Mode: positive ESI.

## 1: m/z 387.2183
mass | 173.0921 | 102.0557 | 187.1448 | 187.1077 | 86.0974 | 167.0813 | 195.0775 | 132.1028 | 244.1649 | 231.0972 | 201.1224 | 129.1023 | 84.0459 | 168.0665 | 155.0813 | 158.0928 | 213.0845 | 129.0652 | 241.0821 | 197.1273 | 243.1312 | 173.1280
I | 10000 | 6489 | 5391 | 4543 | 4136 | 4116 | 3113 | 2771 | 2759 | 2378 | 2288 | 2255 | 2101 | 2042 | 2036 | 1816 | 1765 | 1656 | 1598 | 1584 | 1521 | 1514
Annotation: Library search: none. No formula scored well. By mass alone: 173.0921 C7H13N2O3+, 158.0928 C6H12N3O2+, 129.1023 C6H13N2O+, 102.0557 C4H8NO2+. Elutes at 198 s.

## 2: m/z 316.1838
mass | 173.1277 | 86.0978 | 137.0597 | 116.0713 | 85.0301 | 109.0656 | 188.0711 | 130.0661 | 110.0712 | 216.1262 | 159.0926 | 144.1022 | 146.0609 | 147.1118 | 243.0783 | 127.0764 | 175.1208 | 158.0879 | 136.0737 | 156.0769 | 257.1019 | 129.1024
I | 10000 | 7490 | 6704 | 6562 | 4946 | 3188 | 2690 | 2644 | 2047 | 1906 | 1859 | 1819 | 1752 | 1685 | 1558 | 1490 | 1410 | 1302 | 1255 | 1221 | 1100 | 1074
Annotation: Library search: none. No formula scored well. By mass alone: 159.0926 C10H11N2+, 144.1022 C7H14NO2+, 129.1024 C6H13N2O+, 116.0713 C5H10NO2+, 110.0712 C5H8N3+. Often a marker: 159.0926 (tryptophan immonium), 110.0712 (histidine immonium); isomers are possible. Elutes at 208 s.

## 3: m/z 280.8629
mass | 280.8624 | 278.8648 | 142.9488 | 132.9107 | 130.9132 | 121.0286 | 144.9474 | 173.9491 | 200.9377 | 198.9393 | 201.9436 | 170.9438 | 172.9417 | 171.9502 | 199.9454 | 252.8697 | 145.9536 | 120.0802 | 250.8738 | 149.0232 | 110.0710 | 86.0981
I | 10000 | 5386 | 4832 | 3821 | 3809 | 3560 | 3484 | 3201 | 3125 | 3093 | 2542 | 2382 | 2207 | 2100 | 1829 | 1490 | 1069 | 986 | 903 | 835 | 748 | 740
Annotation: Likely inorganic or metal-containing ion. Elutes at 215 s.

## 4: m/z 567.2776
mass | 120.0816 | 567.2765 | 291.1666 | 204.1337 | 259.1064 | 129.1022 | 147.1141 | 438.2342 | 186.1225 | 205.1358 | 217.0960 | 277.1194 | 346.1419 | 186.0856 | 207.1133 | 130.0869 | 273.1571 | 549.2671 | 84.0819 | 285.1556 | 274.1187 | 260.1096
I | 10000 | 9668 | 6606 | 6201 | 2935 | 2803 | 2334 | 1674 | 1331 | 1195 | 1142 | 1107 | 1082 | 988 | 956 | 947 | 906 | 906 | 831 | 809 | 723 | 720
ann | C8H10N+ | C25H39N6O9+ precursor | C11H23N4O5+ | - | - | C6H13N2O+ | C6H15N2O2+ | - | - | - | C10H11N5O+• | - | C19H22O6+• | - | C11H15N2O2+ | C6H12NO2+ | C11H21N4O4+ | C25H37N6O8+ | C5H10N+ | - | C14H16N3O3+ | -
Annotation: Best ion formula, uncertain: C25H39N6O9+. Elutes at 201 s.

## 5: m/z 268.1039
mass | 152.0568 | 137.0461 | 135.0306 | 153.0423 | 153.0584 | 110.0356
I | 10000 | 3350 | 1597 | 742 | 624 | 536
ann | C5H6N5O+ | C5H5N4O+ | C5H3N4O+ | - | - | C4H4N3O+
Annotation: [M+H]+ of C10H13N5O4; best candidate, uncertain: 2'-Deoxyguanosine, N=c1nc(O)c2ncn(C3CC(O)C(CO)O3)c2[nH]1. Likely class: Purine nucleosides. Elutes at 78 s.
Chance of each structure for C10H13N5O4 [M+H]+: 2'-Deoxyguanosine, N=c1nc(O)c2ncn(C3CC(O)C(CO)O3)c2[nH]1, p=0.56 | not listed, p=0.44

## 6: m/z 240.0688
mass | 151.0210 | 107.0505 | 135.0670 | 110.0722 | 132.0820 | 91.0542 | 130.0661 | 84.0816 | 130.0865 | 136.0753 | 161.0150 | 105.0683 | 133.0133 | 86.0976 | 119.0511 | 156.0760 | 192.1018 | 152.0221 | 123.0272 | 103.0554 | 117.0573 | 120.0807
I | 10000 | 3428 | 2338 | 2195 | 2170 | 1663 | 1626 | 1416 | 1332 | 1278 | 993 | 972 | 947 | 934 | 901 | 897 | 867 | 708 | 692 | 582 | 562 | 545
ann | C8H7OS+ | - | - | - | C9H10N+ | C7H7+ | C9H8N+ | C5H10N+ | - | C8H10NO+ | - | - | - | - | - | - | C11H14NO2+ | - | C7H7S+ | C8H7+ | - | C8H10N+
Annotation: Best ion formula, uncertain: C11H14NO3S+. The call may need more than this one scan. Elutes at 190 s.
Chance of each structure for C11H13NO3S [M+H]+: O=C(O)C1CSC(Cc2ccc(O)cc2)N1 (in silico), p=0.12 | not listed, p=0.88

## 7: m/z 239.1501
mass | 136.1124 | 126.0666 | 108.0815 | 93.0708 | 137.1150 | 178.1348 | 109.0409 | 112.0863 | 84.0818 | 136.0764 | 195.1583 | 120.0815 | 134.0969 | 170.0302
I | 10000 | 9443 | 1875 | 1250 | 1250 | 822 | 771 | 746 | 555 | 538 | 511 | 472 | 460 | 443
ann | C9H14N+ | C5H8N3O+ | C7H10N+ | C7H9+ | - | C10H16N3+ | C5H5N2O+ | C5H10N3+ | C5H10N+ | C8H10NO+ | - | C8H10N+ | C9H12N+ | -
Annotation: Best ion formula, uncertain: C11H19N4O2+. Elutes at 53 s.

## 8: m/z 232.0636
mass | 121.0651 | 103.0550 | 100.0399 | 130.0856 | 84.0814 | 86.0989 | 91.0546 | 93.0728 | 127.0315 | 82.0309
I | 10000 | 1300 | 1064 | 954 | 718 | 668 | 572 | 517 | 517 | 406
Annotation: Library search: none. Candidate ion formulas, none certain: C9H14NO4S+ (score 0.88, explains 61%). Top candidate: [M+H]+ of C9H13NO4S. Under C9H14NO4S+: fragments: 130.0856 C6H12NO2+, 121.0651 C8H9O+, 103.0550 C8H7+, 100.0399 C4H6NO2+, 91.0546 C7H7+, 84.0814 C5H10N+. Elutes at 77 s.

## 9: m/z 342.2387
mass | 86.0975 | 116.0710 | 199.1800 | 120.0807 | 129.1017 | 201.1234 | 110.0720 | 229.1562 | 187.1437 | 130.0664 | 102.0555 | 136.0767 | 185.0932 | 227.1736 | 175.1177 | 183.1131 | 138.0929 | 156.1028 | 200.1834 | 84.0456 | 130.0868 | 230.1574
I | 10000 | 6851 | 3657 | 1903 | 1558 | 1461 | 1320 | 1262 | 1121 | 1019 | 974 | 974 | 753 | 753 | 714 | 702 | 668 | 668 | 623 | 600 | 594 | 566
ann | C5H12N+ | C5H10NO2+ | C11H23N2O+ | C8H10N+ | C6H13N2O+ | C9H17N2O3+ | C5H8N3+ | - | C9H19N2O2+ | - | C4H8NO2+ | C8H10NO+ | C8H13N2O3+ | - | - | C9H15N2O2+ | - | C8H14NO2+ | - | C4H6NO+ | C6H12NO2+ | -
Annotation: Likely diprotin A, CCC(C)C(N)C(=O)N1CCCC1C(=O)NC(C(=O)O)C(C)CC or a close isomer (C17H31N3O4, [M+H]+). This scan alone may not settle the call. Elutes at 226 s.
Chance of each structure for C17H31N3O4 [M+H]+: diprotin A, CCC(C)C(N)C(=O)N1CCCC1C(=O)NC(C(=O)O)C(C)CC, p=0.16 | Leu-Pro-Ile, CCC(C)C(NC(=O)C1CCCN1C(=O)C(N)CC(C)C)C(=O)O, p=0.05 | Ile-Pro-Leu, CCC(C)C(N)C(=O)N1CCCC1C(=O)NC(CC(C)C)C(=O)O, p=0.05 | Leu-Pro-Leu, CC(C)CC(N)C(=O)N1CCCC1C(=O)NC(CC(C)C)C(=O)O, p=0.04 | not listed, p=0.70

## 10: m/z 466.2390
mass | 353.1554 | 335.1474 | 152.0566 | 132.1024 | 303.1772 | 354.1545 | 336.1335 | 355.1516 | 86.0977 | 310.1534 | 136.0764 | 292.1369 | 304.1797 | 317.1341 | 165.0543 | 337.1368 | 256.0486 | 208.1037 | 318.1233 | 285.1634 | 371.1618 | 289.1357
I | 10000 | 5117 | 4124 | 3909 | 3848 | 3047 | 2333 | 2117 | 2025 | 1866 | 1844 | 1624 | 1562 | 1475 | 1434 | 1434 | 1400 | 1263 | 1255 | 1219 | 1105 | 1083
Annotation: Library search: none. No formula scored well. By mass alone: 136.0764 C8H10NO+, 132.1024 C6H14NO2+. Often a marker: 136.0764 (tyrosine immonium); isomers are possible. Elutes at 58 s.

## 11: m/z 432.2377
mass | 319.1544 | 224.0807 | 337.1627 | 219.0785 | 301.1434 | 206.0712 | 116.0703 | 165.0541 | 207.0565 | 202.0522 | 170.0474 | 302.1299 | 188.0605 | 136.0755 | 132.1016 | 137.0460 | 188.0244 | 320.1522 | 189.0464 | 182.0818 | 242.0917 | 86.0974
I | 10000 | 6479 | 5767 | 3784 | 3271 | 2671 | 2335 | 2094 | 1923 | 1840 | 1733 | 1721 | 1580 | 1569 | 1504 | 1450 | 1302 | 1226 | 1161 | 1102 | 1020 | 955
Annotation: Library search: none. No formula scored well. By mass alone: 137.0460 C5H5N4O+. Elutes at 59 s.

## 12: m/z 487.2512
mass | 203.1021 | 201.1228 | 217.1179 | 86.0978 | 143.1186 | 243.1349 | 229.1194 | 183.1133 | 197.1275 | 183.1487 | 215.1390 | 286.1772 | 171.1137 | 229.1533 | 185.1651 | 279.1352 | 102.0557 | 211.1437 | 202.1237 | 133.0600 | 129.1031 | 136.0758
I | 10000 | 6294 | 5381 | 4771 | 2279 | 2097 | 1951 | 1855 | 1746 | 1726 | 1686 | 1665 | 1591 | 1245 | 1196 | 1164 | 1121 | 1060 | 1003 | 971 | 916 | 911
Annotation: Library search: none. No formula scored well. By mass alone: 171.1137 C8H15N2O2+, 143.1186 C7H15N2O+, 136.0758 C8H10NO+, 102.0557 C4H8NO2+. Elutes at 229 s.

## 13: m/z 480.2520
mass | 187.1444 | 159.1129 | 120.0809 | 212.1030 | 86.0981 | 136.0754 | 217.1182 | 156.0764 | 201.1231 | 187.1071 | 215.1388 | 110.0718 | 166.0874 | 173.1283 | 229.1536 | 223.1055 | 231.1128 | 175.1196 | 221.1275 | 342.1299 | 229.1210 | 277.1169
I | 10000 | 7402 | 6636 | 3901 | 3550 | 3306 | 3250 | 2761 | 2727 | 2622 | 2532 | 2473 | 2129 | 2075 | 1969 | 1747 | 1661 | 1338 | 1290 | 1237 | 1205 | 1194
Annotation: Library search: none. No formula scored well. By mass alone: 159.1129 C7H15N2O2+, 120.0809 C8H10N+, 110.0718 C5H8N3+. Often a marker: 120.0809 (phenylalanine immonium), 110.0718 (histidine immonium); isomers are possible. Elutes at 231 s.

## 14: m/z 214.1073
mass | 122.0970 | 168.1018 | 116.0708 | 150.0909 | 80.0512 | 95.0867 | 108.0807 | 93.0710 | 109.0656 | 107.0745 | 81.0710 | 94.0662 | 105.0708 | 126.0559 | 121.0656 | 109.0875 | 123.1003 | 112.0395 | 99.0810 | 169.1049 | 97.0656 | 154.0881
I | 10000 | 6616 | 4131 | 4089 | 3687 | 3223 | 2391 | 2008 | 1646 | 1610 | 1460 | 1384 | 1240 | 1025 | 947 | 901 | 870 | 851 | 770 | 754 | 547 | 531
ann | C8H12N+ | C9H14NO2+ | C5H10NO2+ | C9H12NO+ | - | C7H11+ | C7H10N+ | C7H9+ | C7H9O+ | - | C6H9+ | C6H8N+ | C8H9+ | C6H8NO2+ | C8H9O+ | - | - | C5H6NO2+ | C6H11O+ | - | C6H9O+ | -
Annotation: Tentatively kainic acid, C=C(C)C1CNC(C(=O)O)C1CC(=O)O or a related isomer (C10H15NO4, [M+H]+). Likely class: Carboxylic acids and derivatives. Elutes at 107 s.
Chance of each structure for C10H15NO4 [M+H]+: kainic acid, C=C(C)C1CNC(C(=O)O)C1CC(=O)O, p=0.40 | CC1(C)OC(=O)CC2C(C(=O)O)NCC21, p=0.16 | C=C(C)C1CNC(CC(=O)O)(C(=O)O)C1, p=0.07 | not listed, p=0.37

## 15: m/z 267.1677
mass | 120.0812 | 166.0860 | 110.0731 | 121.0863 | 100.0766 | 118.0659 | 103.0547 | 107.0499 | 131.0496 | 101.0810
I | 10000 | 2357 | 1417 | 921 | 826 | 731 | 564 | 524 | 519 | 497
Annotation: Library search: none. No formula scored well. Elutes at 113 s.

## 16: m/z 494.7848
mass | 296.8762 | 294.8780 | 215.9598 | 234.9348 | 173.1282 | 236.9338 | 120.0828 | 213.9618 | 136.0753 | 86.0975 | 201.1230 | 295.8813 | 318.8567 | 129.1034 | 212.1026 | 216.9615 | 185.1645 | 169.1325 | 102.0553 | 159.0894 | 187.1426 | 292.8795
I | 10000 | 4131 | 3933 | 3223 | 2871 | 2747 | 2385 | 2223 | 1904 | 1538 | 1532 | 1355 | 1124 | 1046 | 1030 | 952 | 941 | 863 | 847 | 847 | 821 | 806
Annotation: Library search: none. No formula scored well. By mass alone: 102.0553 C4H8NO2+. Elutes at 234 s.

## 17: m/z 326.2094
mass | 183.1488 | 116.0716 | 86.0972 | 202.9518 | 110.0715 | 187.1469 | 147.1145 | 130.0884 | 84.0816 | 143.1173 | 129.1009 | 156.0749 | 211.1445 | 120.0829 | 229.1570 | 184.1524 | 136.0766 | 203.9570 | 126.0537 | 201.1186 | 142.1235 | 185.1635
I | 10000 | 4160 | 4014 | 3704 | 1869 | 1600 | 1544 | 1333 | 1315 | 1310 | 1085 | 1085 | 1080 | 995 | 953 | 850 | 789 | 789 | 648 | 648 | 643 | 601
ann | C10H19N2O+ | C5H10NO2+ | C5H12N+ | - | C5H8N3+ | - | - | - | C5H10N+ | C7H15N2O+ | - | - | C11H19N2O2+ | - | - | - | C8H10NO+ | - | - | - | C8H16NO+ | -
Annotation: Best ion formula, uncertain: C16H28N3O4+. Elutes at 211 s.
Chance of each structure for C16H27N3O4 [M+H]+: Pro-Leu-Pro, CC(C)CC(NC(=O)C1CCCN1)C(=O)N1CCCC1C(=O)O, p=0.06 | Pro-Ile-Pro, CCC(C)C(NC(=O)C1CCCN1)C(=O)N1CCCC1C(=O)O, p=0.05 | not listed, p=0.89

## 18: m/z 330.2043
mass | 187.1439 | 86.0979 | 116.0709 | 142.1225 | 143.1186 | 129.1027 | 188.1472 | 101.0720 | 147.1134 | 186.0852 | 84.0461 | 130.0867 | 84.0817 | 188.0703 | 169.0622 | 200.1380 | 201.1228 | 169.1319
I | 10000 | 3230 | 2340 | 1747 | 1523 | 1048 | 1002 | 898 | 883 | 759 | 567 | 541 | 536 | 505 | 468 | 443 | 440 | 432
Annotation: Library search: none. No formula scored well. By mass alone: 147.1134 C6H15N2O2+, 143.1186 C7H15N2O+, 142.1225 C8H16NO+, 130.0867 C6H12NO2+, 129.1027 C6H13N2O+, 116.0709 C5H10NO2+. Elutes at 209 s.

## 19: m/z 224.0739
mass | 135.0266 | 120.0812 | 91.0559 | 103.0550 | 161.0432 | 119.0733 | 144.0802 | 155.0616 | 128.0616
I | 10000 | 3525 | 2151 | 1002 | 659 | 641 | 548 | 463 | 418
ann | C8H7S+ | C8H10N+ | - | C8H7+ | C10H9S+ | - | C10H10N+ | - | -
Annotation: [M+H]+ of C11H13NO2S; best candidate, uncertain: 2-benzyl-1,3-thiazolidine-4-carboxylic acid, O=C(O)C1CSC(Cc2ccccc2)N1. Likely class: Carboxylic acids and derivatives. Elutes at 234 s.
Chance of each structure for C11H13NO2S [M+H]+: 2-benzyl-1,3-thiazolidine-4-carboxylic acid, O=C(O)C1CSC(Cc2ccccc2)N1, p=0.66 | 2-(4-methylphenyl)-1,3-thiazolidine-4-carboxylic acid, Cc1ccc(C2NC(C(=O)O)CS2)cc1, p=0.04 | not listed, p=0.30

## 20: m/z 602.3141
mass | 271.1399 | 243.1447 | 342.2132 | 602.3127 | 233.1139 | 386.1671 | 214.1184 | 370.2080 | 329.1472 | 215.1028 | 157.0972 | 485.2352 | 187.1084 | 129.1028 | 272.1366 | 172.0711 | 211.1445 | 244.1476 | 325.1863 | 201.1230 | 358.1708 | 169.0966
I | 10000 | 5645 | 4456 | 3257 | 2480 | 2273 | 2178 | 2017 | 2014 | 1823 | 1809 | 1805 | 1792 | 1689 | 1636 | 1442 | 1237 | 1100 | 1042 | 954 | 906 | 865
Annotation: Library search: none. No formula scored well. By mass alone: 157.0972 C7H13N2O2+, 129.1028 C6H13N2O+. Elutes at 217 s.

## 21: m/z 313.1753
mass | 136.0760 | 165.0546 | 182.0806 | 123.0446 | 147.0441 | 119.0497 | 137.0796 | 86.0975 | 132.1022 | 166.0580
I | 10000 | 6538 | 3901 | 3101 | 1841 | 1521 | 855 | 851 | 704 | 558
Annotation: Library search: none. No formula scored well. By mass alone: 136.0760 C8H10NO+, 132.1022 C6H14NO2+, 123.0446 C7H7O2+. Often a marker: 136.0760 (tyrosine immonium); isomers are possible. Elutes at 61 s.

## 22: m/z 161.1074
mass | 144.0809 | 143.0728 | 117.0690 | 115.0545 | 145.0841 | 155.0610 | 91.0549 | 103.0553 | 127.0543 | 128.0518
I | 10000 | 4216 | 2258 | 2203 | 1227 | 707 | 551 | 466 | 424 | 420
ann | C10H10N+ | C10H9N+• | - | C9H7+ | - | - | C7H7+ | C8H7+ | - | -
Annotation: [M+H]+ of C10H12N2, probably Tryptamine, NCCc1c[nH]c2ccccc12. Elutes at 201 s.
Chance of each structure for C10H12N2 [M+H]+: Tryptamine, NCCc1c[nH]c2ccccc12, p=0.83 | not listed, p=0.17

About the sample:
Source: Kyphosus cinerascens
MS platform: maXis
Study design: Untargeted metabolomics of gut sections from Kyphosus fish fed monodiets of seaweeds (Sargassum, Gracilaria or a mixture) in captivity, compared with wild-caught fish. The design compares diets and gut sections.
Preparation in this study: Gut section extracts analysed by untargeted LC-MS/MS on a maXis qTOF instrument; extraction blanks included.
Sample: setting: wild-caught; treatment: wild diet; material: gut (foregut or midgut)
Title: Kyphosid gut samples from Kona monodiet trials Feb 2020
Keywords: fish, seaweed, digestion, metabolomics
MassIVE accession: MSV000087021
